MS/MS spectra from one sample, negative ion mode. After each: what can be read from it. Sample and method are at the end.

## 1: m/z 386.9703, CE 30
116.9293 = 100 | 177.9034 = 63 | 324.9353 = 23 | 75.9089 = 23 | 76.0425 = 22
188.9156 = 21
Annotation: Reads as inorganic or metal-containing ion. RT 270 s.

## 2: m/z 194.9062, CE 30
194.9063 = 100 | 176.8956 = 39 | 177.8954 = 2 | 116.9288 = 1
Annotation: Reads as inorganic or metal-containing ion. RT 270 s.

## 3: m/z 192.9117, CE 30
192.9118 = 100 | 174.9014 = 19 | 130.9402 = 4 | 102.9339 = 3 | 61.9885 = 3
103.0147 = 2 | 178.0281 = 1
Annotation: Reads as inorganic or metal-containing ion. RT 271 s.

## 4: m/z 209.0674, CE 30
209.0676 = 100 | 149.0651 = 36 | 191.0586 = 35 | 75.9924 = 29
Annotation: Tentative composition C7H13O7-. This scan alone may not settle the call. RT 269 s.

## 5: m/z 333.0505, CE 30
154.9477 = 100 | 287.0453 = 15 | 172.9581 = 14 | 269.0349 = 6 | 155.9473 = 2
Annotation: Reads as inorganic or metal-containing ion. RT 271 s.

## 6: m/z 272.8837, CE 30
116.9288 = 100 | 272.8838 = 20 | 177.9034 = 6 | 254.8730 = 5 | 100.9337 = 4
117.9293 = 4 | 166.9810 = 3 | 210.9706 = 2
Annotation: Reads as inorganic or metal-containing ion. RT 270 s.

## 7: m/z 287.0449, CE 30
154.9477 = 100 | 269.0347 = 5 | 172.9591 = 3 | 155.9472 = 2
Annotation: Reads as inorganic or metal-containing ion. RT 271 s.

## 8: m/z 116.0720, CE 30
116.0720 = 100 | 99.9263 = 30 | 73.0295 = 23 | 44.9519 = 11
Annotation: C5H10NO2-; most likely C5H11NO2 as [M-H]-. No structure assigned. RT 270 s.

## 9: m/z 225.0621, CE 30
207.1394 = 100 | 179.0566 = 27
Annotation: The ion is C7H13O8-. This scan alone may not settle the call. RT 268 s.

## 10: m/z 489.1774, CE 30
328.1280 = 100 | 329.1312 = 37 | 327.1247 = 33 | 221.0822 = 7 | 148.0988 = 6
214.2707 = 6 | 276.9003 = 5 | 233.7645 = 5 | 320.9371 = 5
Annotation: Tentative composition C25H29O10-. Much of the strong signal is not assigned to this ion. RT 271 s.

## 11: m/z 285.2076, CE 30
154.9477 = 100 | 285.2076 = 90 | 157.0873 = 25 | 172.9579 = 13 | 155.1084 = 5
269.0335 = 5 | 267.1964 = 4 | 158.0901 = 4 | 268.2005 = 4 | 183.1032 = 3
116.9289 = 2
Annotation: Tentative composition C16H29O4-. RT 272 s.

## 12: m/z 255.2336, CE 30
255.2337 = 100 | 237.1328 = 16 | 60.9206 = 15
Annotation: Tentative composition C16H31O2-. This scan alone may not settle the call. The spectrum may be mixed. RT 268 s.

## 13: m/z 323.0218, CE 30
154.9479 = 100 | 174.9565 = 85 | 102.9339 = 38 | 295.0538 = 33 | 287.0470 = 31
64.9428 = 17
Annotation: Reads as inorganic or metal-containing ion. RT 270 s.

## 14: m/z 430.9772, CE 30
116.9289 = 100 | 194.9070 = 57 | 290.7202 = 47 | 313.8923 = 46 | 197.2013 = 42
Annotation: Reads as inorganic or metal-containing ion. RT 270 s.

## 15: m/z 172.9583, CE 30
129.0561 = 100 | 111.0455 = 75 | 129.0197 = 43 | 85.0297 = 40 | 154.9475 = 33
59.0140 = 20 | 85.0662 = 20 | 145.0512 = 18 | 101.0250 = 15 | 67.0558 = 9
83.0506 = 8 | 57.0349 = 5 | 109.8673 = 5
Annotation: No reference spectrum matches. No formula scored well. Mass differences fit H2O to 154.9475. The spectrum may be mixed. RT 269 s.

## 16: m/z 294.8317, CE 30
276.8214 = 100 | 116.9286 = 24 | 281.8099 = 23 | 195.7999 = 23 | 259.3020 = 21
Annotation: Reads as inorganic or metal-containing ion. RT 268 s.

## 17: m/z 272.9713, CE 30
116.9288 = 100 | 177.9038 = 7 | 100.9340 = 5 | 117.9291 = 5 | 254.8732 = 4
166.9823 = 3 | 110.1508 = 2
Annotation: Reads as inorganic or metal-containing ion. The spectrum may be mixed. RT 272 s.

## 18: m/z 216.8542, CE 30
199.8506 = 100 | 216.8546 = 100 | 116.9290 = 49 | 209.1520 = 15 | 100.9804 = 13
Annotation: Reads as inorganic or metal-containing ion. RT 272 s.

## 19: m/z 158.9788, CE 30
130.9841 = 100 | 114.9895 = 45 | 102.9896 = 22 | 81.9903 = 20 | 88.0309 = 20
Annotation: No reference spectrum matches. No formula scored well. Mass differences fit CO to 130.9841, CO2 to 114.9895. RT 272 s.

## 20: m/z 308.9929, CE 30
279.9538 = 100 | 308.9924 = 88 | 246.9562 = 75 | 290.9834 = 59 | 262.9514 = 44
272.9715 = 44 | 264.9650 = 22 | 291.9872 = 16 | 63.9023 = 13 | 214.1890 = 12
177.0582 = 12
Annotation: Reads as inorganic or metal-containing ion. RT 271 s.

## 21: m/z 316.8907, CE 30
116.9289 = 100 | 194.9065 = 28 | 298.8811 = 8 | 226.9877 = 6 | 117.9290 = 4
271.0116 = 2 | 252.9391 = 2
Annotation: Reads as inorganic or metal-containing ion. RT 269 s.

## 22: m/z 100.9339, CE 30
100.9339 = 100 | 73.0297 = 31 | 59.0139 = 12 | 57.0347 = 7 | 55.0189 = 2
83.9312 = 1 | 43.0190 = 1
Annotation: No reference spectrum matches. No formula scored well. RT 272 s.

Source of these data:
Organism or sample type: Thermus thermophilus
Mass spectrometer: Thermo Orbitrap Exploris 120
Study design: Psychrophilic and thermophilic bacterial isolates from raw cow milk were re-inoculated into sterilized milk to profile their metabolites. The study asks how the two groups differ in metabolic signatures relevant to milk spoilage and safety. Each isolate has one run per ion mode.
Sample metadata: group: thermophile; material: sterilized milk culture; treatment: thermophilic isolate inoculated, 55 C for 48 hours; strain: isolate AR1; method: negative ion mode
Dataset: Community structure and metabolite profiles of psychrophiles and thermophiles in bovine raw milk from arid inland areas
